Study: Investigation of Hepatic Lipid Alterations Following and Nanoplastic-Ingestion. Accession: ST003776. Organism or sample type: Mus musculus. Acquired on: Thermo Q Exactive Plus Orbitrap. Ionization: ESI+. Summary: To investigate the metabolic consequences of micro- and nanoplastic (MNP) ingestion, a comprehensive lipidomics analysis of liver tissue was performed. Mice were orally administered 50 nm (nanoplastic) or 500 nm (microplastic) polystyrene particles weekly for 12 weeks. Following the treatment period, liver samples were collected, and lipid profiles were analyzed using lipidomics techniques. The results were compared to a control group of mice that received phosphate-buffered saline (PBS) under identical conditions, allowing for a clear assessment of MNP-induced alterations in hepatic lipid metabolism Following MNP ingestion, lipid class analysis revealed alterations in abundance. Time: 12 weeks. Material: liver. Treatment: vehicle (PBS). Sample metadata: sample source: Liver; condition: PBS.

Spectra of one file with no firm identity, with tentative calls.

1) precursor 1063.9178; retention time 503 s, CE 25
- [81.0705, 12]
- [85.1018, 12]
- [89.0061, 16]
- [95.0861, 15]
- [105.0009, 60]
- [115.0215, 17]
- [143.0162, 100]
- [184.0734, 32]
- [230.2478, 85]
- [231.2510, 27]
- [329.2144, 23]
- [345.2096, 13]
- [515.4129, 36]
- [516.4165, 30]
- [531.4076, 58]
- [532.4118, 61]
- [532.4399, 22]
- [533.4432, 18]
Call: By mass alone: 95.0861 C7H11+, 85.1018 C6H13+, 81.0705 C6H9+.

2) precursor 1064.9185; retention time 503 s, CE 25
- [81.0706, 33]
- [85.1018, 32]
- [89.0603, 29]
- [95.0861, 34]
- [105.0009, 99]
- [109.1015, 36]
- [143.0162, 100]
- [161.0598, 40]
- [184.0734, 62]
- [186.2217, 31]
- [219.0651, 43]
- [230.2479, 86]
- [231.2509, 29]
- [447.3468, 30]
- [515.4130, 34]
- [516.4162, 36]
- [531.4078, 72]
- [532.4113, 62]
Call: By mass alone: 109.1015 C8H13+, 95.0861 C7H11+, 89.0603 C4H9O2+, 85.1018 C6H13+, 81.0706 C6H9+.

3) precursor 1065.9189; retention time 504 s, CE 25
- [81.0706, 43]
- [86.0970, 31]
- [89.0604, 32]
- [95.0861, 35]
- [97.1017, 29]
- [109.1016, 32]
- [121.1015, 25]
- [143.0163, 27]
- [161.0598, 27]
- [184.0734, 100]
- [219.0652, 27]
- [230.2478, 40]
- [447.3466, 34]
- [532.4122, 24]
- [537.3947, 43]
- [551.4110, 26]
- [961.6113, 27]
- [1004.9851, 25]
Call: By mass alone: 109.1016 C8H13+, 97.1017 C7H13+, 95.0861 C7H11+, 89.0604 C4H9O2+, 86.0970 C5H12N+, 81.0706 C6H9+.

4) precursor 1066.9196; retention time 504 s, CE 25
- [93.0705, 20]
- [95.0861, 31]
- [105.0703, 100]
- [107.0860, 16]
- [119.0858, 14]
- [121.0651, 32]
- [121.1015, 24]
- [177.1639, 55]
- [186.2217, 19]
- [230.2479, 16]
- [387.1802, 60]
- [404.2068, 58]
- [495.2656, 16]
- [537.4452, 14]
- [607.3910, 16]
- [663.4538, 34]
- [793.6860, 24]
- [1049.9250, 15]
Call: By mass alone: 107.0860 C8H11+, 105.0703 C8H9+, 95.0861 C7H11+, 93.0705 C7H9+.

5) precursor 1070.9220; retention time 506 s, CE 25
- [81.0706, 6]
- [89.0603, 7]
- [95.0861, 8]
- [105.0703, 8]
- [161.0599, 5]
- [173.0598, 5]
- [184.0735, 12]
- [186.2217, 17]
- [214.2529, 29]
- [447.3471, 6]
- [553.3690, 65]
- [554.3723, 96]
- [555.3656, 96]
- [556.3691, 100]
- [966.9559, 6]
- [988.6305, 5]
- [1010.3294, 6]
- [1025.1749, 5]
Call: By mass alone: 105.0703 C8H9+, 95.0861 C7H11+, 89.0603 C4H9O2+, 81.0706 C6H9+.

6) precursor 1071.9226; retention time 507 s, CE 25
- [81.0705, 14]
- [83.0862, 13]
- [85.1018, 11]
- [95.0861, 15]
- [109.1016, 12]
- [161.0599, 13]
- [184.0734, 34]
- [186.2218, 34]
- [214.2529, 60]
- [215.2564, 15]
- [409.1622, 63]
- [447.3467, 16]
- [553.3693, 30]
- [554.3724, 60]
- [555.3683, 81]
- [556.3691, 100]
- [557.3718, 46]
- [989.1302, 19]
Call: By mass alone: 109.1016 C8H13+, 95.0861 C7H11+, 85.1018 C6H13+, 83.0862 C6H11+, 81.0705 C6H9+.

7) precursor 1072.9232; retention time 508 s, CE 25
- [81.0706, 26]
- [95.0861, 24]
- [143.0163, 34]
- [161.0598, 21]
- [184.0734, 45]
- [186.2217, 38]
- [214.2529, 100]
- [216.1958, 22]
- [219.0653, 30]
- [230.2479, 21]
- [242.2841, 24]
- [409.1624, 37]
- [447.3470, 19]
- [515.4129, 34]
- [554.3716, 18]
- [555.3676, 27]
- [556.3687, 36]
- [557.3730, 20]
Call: By mass alone: 95.0861 C7H11+, 81.0706 C6H9+.

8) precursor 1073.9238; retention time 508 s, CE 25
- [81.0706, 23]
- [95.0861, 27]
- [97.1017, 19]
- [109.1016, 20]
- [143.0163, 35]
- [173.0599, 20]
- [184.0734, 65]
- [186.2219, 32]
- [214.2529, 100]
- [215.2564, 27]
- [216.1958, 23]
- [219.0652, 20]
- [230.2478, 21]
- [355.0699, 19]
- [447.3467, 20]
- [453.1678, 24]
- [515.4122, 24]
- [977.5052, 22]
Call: By mass alone: 109.1016 C8H13+, 97.1017 C7H13+, 95.0861 C7H11+, 81.0706 C6H9+.

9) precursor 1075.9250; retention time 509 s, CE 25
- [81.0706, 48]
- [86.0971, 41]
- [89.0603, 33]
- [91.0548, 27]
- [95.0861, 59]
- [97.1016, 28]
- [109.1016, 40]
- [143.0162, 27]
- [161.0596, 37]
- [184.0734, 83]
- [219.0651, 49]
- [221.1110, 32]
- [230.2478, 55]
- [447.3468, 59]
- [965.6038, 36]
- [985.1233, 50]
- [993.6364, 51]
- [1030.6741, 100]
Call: By mass alone: 109.1016 C8H13+, 97.1016 C7H13+, 95.0861 C7H11+, 91.0548 C7H7+, 89.0603 C4H9O2+, 86.0971 C5H12N+, 81.0706 C6H9+.

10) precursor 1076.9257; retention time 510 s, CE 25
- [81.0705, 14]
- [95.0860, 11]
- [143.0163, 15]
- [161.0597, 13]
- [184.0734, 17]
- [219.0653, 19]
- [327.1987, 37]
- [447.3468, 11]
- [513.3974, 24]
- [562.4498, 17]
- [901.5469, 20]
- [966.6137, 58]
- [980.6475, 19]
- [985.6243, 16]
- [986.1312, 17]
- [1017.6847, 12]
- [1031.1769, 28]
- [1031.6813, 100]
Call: By mass alone: 95.0860 C7H11+, 81.0705 C6H9+.

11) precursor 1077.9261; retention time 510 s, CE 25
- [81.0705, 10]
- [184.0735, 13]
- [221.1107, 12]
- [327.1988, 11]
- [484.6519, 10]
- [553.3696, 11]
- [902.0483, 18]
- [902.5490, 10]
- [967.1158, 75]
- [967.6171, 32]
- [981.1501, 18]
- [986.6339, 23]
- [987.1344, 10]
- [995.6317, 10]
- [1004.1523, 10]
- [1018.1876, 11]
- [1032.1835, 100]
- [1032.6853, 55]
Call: By mass alone: 81.0705 C6H9+.

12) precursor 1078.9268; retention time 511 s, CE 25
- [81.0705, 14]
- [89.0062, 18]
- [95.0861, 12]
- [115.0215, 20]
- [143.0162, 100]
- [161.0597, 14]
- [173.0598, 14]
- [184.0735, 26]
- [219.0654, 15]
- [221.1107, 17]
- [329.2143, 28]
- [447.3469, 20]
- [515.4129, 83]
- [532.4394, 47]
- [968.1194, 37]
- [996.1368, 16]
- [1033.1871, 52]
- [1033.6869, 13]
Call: By mass alone: 95.0861 C7H11+, 81.0705 C6H9+.

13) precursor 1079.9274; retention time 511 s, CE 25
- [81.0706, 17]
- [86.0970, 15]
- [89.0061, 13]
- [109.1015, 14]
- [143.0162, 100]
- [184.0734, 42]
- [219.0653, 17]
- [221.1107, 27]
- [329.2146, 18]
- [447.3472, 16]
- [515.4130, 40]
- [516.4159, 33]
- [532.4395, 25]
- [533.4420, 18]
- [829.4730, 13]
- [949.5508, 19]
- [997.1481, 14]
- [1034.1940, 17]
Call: By mass alone: 109.1015 C8H13+, 86.0970 C5H12N+, 81.0706 C6H9+.

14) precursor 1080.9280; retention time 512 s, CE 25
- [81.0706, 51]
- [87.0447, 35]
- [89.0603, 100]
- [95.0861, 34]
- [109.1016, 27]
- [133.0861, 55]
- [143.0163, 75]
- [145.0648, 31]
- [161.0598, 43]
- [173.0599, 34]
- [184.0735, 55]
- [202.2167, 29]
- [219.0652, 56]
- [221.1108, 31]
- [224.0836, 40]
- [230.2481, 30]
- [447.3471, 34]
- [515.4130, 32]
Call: By mass alone: 109.1016 C8H13+, 95.0861 C7H11+, 89.0603 C4H9O2+, 87.0447 C4H7O2+, 81.0706 C6H9+.

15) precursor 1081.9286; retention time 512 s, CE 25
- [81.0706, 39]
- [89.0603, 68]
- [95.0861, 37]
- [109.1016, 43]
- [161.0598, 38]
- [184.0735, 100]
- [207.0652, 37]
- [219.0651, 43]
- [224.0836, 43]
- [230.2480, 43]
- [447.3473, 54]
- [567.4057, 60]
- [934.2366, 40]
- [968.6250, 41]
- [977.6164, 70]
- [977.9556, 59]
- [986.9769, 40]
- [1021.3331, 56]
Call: By mass alone: 109.1016 C8H13+, 95.0861 C7H11+, 89.0603 C4H9O2+, 81.0706 C6H9+.

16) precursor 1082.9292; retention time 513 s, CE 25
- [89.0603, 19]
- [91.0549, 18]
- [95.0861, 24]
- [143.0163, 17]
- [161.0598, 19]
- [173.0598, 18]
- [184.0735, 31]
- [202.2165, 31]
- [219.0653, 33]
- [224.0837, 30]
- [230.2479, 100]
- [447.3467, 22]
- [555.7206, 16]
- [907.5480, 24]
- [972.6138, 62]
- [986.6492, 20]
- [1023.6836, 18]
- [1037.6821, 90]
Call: By mass alone: 95.0861 C7H11+, 91.0549 C7H7+, 89.0603 C4H9O2+.

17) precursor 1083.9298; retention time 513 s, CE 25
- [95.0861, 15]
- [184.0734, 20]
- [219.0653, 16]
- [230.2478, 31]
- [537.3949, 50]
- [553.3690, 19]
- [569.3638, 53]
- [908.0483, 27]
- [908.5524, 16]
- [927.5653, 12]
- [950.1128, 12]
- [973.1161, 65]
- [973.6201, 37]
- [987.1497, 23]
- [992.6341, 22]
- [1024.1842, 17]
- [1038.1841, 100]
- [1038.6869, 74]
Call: By mass alone: 95.0861 C7H11+.

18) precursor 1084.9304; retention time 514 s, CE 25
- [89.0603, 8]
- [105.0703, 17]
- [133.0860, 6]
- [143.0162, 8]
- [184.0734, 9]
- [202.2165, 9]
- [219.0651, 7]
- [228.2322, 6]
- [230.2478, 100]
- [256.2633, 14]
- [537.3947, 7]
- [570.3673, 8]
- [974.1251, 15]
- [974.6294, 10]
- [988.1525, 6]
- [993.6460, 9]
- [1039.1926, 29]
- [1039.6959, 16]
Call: By mass alone: 105.0703 C8H9+, 89.0603 C4H9O2+.

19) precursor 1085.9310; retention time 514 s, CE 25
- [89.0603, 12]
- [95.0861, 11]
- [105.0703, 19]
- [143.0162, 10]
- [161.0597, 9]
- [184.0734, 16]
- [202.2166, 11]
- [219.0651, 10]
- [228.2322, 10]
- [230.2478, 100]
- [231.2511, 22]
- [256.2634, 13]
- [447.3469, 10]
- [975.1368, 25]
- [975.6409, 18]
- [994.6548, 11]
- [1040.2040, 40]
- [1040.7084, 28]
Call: By mass alone: 105.0703 C8H9+, 95.0861 C7H11+, 89.0603 C4H9O2+.

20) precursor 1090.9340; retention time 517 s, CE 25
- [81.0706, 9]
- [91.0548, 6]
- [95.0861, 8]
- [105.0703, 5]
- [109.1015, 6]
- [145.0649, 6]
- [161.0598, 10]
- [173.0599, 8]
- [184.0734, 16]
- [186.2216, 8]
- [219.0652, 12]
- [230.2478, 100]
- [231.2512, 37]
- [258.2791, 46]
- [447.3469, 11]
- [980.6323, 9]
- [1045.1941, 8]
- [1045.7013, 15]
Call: By mass alone: 109.1015 C8H13+, 105.0703 C8H9+, 95.0861 C7H11+, 91.0548 C7H7+, 81.0706 C6H9+.

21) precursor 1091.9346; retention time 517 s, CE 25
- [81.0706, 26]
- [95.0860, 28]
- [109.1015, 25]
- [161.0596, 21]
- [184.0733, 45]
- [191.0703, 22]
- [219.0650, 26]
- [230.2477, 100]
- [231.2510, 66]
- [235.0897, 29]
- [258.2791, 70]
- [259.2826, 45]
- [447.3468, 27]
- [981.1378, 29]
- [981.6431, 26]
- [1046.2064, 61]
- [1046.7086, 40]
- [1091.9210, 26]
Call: By mass alone: 109.1015 C8H13+, 95.0860 C7H11+, 81.0706 C6H9+.

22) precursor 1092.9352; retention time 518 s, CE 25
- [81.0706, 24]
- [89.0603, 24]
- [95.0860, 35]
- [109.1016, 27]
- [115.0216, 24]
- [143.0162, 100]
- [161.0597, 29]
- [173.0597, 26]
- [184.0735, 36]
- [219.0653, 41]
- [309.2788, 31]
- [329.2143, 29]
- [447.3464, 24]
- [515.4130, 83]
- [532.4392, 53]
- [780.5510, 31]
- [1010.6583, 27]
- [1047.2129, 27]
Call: By mass alone: 109.1016 C8H13+, 95.0860 C7H11+, 89.0603 C4H9O2+, 81.0706 C6H9+.

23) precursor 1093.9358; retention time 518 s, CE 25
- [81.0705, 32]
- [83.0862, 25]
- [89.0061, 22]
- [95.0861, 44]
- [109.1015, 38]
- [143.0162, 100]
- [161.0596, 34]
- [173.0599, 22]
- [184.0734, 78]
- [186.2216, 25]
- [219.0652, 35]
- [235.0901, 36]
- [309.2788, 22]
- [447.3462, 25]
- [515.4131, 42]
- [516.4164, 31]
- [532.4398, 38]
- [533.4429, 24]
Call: By mass alone: 109.1015 C8H13+, 95.0861 C7H11+, 83.0862 C6H11+, 81.0705 C6H9+.

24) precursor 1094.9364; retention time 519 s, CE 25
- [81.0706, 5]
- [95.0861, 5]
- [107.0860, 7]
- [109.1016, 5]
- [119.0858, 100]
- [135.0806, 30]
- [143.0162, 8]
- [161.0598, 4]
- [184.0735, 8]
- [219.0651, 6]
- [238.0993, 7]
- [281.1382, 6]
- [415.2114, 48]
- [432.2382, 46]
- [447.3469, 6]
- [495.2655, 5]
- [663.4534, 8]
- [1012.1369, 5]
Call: By mass alone: 107.0860 C8H11+, 95.0861 C7H11+.

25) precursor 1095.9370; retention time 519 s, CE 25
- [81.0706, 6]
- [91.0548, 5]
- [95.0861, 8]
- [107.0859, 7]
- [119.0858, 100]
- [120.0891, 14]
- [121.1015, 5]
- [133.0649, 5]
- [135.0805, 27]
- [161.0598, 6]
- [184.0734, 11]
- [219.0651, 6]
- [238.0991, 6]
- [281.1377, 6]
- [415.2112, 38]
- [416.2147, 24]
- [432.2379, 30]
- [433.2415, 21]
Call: By mass alone: 107.0859 C8H11+, 95.0861 C7H11+, 81.0706 C6H9+.
